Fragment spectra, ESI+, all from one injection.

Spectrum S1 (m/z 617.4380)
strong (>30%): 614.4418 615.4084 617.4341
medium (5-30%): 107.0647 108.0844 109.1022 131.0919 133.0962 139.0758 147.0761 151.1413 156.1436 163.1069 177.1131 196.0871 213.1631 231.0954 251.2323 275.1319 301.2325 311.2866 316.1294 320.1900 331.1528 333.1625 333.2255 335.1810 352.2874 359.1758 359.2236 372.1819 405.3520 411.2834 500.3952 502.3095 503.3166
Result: Tentative composition C35H62NaO7+. This ion alone may not settle the call. Observed at 10.4 min.

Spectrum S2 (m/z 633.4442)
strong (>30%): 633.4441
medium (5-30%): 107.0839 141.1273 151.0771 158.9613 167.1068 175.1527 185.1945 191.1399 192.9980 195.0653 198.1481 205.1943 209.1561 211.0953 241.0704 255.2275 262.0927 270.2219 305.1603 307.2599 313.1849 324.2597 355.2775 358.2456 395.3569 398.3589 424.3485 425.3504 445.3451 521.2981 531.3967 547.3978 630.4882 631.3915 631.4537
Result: Tentative composition C39H62NaO5+. This ion alone may not settle the call. Observed at 10.3 min.

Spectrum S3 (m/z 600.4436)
strong (>30%): 225.0748 [C11H13O5+] 317.1729 [C19H25O4+]
medium (5-30%): 124.0878 133.0655 161.0627 162.0622 179.0689 [C10H11O3+] 198.0795 207.0633 216.1039 226.0828 227.0815 264.1239 281.1333 299.1534 319.2285 337.0922 365.1361 490.3101 600.4395 [C33H62NO8+ precursor]
weak (<5%): 129.0726 141.0887 177.1119 180.0867 [C6H14NO5+] 189.0523 197.0838 236.1285 [C13H18NO3+] 243.1074 249.1738 314.1328 318.1716 329.2572 488.3029 531.3916 534.4150 [C32H56NO5+ (CH6O3 lost)] 597.4351
Result: Likely formula C33H58O8 ([M+NH4]+, ion C33H62NO8+). This scan alone may not settle the call. Estimated probability 0.76. Observed at 10.2 min.

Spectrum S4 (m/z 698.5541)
strong (>30%): 262.2519 [C18H32N+] 263.2522 320.1485 [C17H22NO5+] 417.2211
medium (5-30%): 97.0557 151.0570 189.1060 193.1924 223.0914 223.1402 228.1384 [C15H18NO+] 250.2522 [C17H32N+] 256.2632 [C16H34NO+] 263.1697 274.1439 [C16H20NO3+] 275.1467 [C13H23O6+] 280.2577 291.2318 [C19H31O2+] 320.2072 [C15H30NO6+] 321.1465 331.1817 337.1115 341.1740 [C21H25O4+] 385.2307 466.3717 [C24H52NO7+] 500.4745 518.4892 [C34H64NO2+] 519.5127 [C35H67O2+] 528.3200 640.4763 [C36H66NO8+ (C4H10 lost)] 641.4452 680.5381 682.5367 [C40H74O8+•] 695.4678 695.5410 696.5453
Result: Likely the lipid HexCer 34:2;O2 (C40H75NO8, [M+H]+). Estimated probability 0.75. Observed at 10.3 min.

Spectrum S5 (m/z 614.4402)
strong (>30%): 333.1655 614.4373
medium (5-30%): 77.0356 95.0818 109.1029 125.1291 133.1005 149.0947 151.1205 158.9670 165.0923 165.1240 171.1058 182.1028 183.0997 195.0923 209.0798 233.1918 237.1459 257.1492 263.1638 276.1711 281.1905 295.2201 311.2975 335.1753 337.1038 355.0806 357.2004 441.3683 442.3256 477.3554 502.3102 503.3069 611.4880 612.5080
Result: Small ions: 133.1005 C10H13+. No formula scored well. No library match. Observed at 10.4 min.

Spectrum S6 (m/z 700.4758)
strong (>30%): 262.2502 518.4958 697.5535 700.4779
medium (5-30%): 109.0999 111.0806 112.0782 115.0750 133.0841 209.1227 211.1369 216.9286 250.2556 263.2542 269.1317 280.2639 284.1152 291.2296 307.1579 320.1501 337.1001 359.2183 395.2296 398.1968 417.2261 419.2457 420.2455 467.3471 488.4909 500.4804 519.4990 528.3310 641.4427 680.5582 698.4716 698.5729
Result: Small ions: 115.0750 C6H11O2+, 111.0806 C7H11O+. No formula scored well. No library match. Observed at 10.3 min.

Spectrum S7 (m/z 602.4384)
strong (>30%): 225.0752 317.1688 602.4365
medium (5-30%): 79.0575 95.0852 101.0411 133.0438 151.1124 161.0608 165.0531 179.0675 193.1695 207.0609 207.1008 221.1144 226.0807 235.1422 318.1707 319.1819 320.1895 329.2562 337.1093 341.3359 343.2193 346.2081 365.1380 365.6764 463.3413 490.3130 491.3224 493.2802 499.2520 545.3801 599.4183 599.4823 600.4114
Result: Small ions: 95.0852 C7H11+. No formula scored well. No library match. Observed at 10.2 min.

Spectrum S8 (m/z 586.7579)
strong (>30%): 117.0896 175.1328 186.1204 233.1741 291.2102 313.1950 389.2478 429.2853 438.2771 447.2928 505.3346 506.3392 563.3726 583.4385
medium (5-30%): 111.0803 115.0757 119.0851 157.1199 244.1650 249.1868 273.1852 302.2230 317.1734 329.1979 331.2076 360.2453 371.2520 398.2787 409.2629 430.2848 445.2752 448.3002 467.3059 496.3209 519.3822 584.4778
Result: Small ions: 119.0851 C9H11+, 115.0757 C6H11O2+, 111.0803 C7H11O+. No formula scored well. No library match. Observed at 10.5 min.

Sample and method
Organism: Homo sapiens
Acquired on: maXis
Study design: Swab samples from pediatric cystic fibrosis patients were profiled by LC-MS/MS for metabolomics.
Clinical group: pediatric cystic fibrosis
Method: maXis LC-MS/MS
Title: Pediatric CF samples
Accession: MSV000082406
